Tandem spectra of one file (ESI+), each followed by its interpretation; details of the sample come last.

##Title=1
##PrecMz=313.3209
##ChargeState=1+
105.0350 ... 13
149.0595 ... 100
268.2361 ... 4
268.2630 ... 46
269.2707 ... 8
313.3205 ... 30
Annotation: Ion formula probably C19H41N2O+. Some main peaks are unassigned, so the spectrum may be mixed. RT 8.6 min.

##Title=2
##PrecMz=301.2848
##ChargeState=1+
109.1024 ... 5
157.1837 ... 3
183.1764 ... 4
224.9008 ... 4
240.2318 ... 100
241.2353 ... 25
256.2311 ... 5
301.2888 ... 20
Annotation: Ion formula probably C17H37N2O2+. This spectrum alone may not be enough to confirm it. RT 9.0 min.
Structure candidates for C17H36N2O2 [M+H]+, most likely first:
lauramidopropyl dimethylamine oxide, CCCCCCCCCCCC(=O)NCCC[N+](C)(C)[O-]: 0.13
other: 0.87
Assigned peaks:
240.2318 C15H30NO+ loss of C2H7NO

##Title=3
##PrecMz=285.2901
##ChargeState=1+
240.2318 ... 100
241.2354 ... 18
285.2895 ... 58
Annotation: Ion formula probably C17H37N2O+. A better scan would help confirm this. RT 8.8 min.
Structure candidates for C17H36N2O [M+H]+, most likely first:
N-[2-(dimethylamino)ethyl]tridecanamide, CCCCCCCCCCCCC(=O)NCCN(C)C: 0.13
N-[3-(Dimethylamino)propyl]dodecanamide, CCCCCCCCCCCC(=O)NCCCN(C)C: 0.07
N-[3-(ethylamino)propyl]dodecanamide, CCCCCCCCCCCC(=O)NCCCNCC: 0.03
other: 0.77
Assigned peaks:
240.2318 C15H30NO+ loss of C2H7N
285.2895 precursor

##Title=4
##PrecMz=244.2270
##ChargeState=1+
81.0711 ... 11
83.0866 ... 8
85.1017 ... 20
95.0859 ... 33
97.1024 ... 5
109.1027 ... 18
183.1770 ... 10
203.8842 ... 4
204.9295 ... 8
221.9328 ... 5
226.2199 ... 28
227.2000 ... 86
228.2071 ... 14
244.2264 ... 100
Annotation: Losses from the precursor: NH3 to 227.2000. By mass alone: 85.1017 C6H13+. No formula scored well. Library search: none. RT 8.4 min.

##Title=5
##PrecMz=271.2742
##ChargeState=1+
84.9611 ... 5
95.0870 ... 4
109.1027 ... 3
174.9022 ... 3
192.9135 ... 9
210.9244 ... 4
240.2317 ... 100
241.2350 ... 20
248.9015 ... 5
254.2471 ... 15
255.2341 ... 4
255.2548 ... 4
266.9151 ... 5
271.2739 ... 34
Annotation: Ion formula probably C16H35N2O+. This spectrum alone may not be enough to confirm it. RT 8.4 min.
Structure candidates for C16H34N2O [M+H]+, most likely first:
N-(3-aminopropyl)-N-methyldodecanamide, CCCCCCCCCCCC(=O)N(C)CCCN: 0.11
N-[3-(methylamino)propyl]dodecanamide, CCCCCCCCCCCC(=O)NCCCNC: 0.07
other: 0.82
Assigned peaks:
240.2317 C15H30NO+ loss of CH5N
254.2471 C16H32NO+ loss of NH3
271.2739 precursor

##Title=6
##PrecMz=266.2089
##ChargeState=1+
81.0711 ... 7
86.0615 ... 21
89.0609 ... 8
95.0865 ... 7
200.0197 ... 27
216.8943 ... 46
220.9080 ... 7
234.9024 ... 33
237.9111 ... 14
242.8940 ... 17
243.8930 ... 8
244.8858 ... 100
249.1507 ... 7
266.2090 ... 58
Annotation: Ion formula C14H29NNaO2+; adduct and structure open. Another ion of the same compound would help confirm this. Some main peaks are unassigned, so the spectrum may be mixed. RT 8.7 min.

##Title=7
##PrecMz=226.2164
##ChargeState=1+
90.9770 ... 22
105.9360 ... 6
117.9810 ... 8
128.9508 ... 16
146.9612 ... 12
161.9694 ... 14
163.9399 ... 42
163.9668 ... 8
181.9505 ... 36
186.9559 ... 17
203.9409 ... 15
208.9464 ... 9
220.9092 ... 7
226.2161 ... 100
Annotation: Ion formula probably C14H28NO+. This spectrum alone may not be enough to confirm it. Some main peaks are unassigned, so the spectrum may be mixed. RT 8.1 min.

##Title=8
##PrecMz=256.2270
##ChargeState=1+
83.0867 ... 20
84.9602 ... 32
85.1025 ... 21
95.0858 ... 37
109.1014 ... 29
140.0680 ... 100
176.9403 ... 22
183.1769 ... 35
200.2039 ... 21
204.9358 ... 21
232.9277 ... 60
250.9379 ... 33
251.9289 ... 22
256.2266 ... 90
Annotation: Ion formula C15H30NO2+; adduct and structure open. A better scan would help confirm this. Some main peaks are unassigned, so the spectrum may be mixed. RT 8.0 min.

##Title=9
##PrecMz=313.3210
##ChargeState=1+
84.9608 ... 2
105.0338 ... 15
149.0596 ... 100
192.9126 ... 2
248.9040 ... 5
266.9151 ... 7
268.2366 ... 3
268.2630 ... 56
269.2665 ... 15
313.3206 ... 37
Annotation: Ion formula probably C19H41N2O+. Some main peaks are unassigned, so the spectrum may be mixed. RT 8.2 min.

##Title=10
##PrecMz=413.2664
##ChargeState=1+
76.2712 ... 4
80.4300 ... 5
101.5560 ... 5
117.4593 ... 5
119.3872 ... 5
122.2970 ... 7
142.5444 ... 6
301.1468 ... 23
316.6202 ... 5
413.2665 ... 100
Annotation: Ion formula C24H38NaO4+; adduct and structure open. A better scan would help confirm this. RT 9.0 min.

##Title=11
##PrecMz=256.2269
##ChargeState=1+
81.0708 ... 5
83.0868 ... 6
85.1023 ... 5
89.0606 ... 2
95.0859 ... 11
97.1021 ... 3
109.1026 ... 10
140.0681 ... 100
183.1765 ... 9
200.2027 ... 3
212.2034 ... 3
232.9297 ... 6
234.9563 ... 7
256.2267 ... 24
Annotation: Ion formula probably C15H30NO2+. This spectrum alone may not be enough to confirm it. Some main peaks are unassigned, so the spectrum may be mixed. RT 9.0 min.

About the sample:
Source given for the study: environmental samples
MS platform: Q Exactive
Extract: 50% ethanol swab
Setting: roommates apartment
Material: surface swab
Dataset: MS Human Habitat Group 4
